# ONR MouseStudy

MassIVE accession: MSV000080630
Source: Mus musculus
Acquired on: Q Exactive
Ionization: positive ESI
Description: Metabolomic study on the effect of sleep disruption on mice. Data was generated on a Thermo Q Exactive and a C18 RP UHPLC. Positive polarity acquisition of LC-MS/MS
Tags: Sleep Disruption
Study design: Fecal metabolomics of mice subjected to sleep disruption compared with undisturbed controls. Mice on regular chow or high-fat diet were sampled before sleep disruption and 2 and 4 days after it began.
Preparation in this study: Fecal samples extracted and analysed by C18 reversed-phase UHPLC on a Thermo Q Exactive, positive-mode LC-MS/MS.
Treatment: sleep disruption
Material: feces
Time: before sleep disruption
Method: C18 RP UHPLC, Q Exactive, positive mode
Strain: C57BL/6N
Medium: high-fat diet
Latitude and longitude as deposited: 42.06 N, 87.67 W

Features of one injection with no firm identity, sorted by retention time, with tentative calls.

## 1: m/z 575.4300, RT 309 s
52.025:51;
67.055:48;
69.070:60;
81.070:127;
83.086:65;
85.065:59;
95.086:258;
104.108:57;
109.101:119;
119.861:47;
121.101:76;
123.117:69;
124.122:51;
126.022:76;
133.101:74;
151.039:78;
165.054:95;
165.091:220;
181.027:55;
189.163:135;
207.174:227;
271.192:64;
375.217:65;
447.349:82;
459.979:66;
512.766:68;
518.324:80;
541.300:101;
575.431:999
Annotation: Ion formula probably C35H59O6+. (p = 0.66).
Peak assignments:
67.055 C5H7+
69.070 C5H9+
81.070 C6H9+
83.086 C6H11+
85.065 C5H9O+
95.086 C7H11+
109.101 C8H13+
121.101 C9H13+
123.117 C9H15+
133.101 C10H13+
151.039 C8H7O3+
165.054 C9H9O3+
165.091 C10H13O2+
189.163 C14H21+
207.174 C14H23O+
271.192 C15H27O4+
375.217 C22H31O5+
447.349 C28H47O4+
575.431 C35H59O6+ (precursor)
Possible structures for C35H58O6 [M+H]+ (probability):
Stigmasterol glucoside, CCC(C=CC(C)C1CCC2C3CC=C4CC(OC5OC(CO)C(O)C(O)C5O)CCC4(C)C3CCC12C)C(C)C: 23%
none of these: 77%

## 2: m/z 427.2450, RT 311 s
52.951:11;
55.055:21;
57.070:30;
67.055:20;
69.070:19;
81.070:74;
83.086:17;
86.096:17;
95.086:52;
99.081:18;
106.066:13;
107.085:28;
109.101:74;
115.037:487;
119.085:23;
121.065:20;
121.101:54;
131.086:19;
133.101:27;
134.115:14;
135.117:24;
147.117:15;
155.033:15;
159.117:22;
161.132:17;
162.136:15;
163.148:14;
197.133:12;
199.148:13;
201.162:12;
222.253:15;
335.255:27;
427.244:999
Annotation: Low-mass fragments fit 133.101 C10H13+, 121.101 C9H13+, 109.101 C8H13+, 107.085 C8H11+, 95.086 C7H11+, 81.070 C6H9+, 57.070 C4H9+.

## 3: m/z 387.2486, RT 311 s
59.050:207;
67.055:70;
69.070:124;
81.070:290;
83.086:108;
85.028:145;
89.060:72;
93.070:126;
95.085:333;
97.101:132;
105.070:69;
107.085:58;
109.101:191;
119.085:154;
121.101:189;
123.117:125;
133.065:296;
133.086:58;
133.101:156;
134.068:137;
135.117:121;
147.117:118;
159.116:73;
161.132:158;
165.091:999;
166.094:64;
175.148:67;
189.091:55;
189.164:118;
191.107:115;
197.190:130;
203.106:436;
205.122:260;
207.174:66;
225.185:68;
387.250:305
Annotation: [M+H]+ of C24H34O4; a weak lead is 9'-Carboxy-alpha-tocotrienol, CC(=CCCC1(C)CCc2c(C)c(O)c(C)c(C)c2O1)CCC=C(C)C(=O)O or something close to it. (p = 0.51).
Peak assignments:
59.050 C3H7O+
67.055 C5H7+
69.070 C5H9+
81.070 C6H9+
83.086 C6H11+
85.028 C4H5O2+
93.070 C7H9+
95.085 C7H11+
97.101 C7H13+
105.070 C8H9+
107.085 C8H11+
109.101 C8H13+
119.085 C9H11+
121.101 C9H13+
123.117 C9H15+
133.065 C9H9O+
133.101 C10H13+
135.117 C10H15+
147.117 C11H15+
159.116 C12H15+
161.132 C12H17+
165.091 C10H13O2+
175.148 C13H19+
189.091 C12H13O2+
189.164 C14H21+
191.107 C12H15O2+
197.190 C13H25O+
203.106 C13H15O2+
205.122 C13H17O2+
207.174 C14H23O+
225.185 C14H25O2+
387.250 C24H35O4+ (precursor)
Possible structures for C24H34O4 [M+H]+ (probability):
9'-Carboxy-alpha-tocotrienol, CC(=CCCC1(C)CCc2c(C)c(O)c(C)c(C)c2O1)CCC=C(C)C(=O)O: 35%
CC(C)=CCCC(C)=CCOC(=O)C1(C)CCc2c(C)c(O)c(C)c(C)c2O1: 10%
CC(=CCCC1(C)CCc2cc(O)cc(C)c2O1)CCC=C(C)CCC(=O)O: 7%
none of these: 48%
